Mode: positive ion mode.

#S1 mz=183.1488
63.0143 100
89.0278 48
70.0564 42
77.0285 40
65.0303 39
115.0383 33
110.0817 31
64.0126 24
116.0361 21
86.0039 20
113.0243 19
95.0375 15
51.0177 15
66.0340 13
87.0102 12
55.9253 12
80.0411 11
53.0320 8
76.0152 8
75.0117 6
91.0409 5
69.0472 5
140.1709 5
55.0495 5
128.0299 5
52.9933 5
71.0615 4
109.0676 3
Best ion formula, uncertain: C10H19N2O+. A better scan would help confirm this. Some main peaks are unassigned, so the spectrum may be mixed. RT 69 s.

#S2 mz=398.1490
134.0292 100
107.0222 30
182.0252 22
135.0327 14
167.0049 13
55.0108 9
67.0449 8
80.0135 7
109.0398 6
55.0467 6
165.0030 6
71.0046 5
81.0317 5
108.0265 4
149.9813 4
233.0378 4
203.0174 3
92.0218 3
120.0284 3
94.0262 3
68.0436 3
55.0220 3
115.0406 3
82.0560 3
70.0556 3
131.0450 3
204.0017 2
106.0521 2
Ion C16H24N5O5S+, likely [M+H]+ of C16H23N5O5S; structure open. Class: Purine nucleosides. A better scan would help confirm this. RT 73 s.
Ranked candidates for C16H23N5O5S [M+H]+: 2-Methylthioribosyl-trans-zeatin, CSc1nc(NCC=C(C)CO)c2ncn(C3OC(CO)C(O)C3O)c2n1 0.10 | C=C(C)CC(O)Nc1nc(SC)nc2c1ncn2C1OC(CO)C(O)C1O 0.03 | not listed 0.87

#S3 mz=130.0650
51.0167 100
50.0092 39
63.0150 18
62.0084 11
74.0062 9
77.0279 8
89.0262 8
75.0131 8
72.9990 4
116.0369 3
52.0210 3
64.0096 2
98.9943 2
Best ion formula, uncertain: C9H8N+. Some main peaks are unassigned, so the spectrum may be mixed. RT 74 s.

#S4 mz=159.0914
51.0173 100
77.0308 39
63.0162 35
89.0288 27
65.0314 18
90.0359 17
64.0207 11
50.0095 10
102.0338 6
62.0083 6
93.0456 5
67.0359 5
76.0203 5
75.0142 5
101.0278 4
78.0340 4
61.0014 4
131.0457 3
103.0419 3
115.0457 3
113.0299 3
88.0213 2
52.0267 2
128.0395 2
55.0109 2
Ion formula C10H11N2+; adduct and structure open. A better scan would help confirm this. Some main peaks are unassigned, so the spectrum may be mixed. RT 74 s.

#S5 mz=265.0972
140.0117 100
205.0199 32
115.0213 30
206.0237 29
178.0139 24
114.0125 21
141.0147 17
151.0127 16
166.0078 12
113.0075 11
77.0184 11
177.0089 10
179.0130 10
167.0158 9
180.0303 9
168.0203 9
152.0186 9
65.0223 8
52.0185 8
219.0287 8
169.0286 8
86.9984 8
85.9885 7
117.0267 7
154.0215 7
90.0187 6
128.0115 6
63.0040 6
Ion C16H13N2O2+, likely [M+H]+ of C16H12N2O2; structure open. A better scan would help confirm this. RT 76 s.
Ranked candidates for C16H12N2O2 [M+H]+: Perlolyrine, OCc1ccc(-c2nccc3c2[nH]c2ccccc23)o1 0.19 | 2-(1H-indolizino[8,7-b]indol-2-yl)acetic acid, O=C(O)CC1=Cn2ccc3c4ccccc4nc-3c2C1 0.06 | [2-(9H-pyrido[3,4-b]indol-1-yl)furan-3-yl]methanol, OCc1ccoc1-c1nccc2c1[nH]c1ccccc12 0.03 | not listed 0.72

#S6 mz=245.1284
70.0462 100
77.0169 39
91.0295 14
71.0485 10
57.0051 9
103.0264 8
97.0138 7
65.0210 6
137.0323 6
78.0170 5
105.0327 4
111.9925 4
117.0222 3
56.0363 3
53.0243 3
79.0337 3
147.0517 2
Best ion formula, uncertain: C14H17N2O2+. A better scan would help confirm this. Some main peaks are unassigned, so the spectrum may be mixed. RT 77 s.

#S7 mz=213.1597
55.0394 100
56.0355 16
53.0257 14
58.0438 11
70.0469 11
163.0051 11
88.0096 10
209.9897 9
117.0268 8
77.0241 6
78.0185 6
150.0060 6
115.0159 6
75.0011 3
Best ion formula, uncertain: C11H21N2O2+. A better scan would help confirm this. Some main peaks are unassigned, so the spectrum may be mixed. RT 77 s.

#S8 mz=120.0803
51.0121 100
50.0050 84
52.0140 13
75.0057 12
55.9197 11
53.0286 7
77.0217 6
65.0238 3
Ion formula C8H10N+; adduct and structure open. A better scan would help confirm this. Some main peaks are unassigned, so the spectrum may be mixed. RT 81 s.

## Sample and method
Organism or sample type: Antarctic bacteria
Acquired on: Agilent QTOF
Study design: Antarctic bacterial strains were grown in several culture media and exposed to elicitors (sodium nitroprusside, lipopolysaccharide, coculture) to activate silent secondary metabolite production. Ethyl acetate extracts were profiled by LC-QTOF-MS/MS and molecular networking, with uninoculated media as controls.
Medium: YES
Treatment: lipopolysaccharide (LPS)
Title: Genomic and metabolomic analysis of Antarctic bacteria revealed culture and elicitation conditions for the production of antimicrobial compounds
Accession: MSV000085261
